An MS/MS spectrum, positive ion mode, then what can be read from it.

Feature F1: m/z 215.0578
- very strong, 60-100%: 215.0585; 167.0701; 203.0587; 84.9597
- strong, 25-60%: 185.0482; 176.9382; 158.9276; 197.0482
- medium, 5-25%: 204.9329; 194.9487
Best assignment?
Neutral losses: H2O to 197.0482, CH2O to 185.0482. Formula: undetermined. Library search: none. RT = 0.7 min

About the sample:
Source given for the study: Homo sapiens
Instrument: Q Exactive
Preparation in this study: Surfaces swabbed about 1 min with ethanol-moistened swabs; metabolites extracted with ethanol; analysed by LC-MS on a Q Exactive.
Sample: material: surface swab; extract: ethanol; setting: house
Dataset: Homechem LCMS data
Tags: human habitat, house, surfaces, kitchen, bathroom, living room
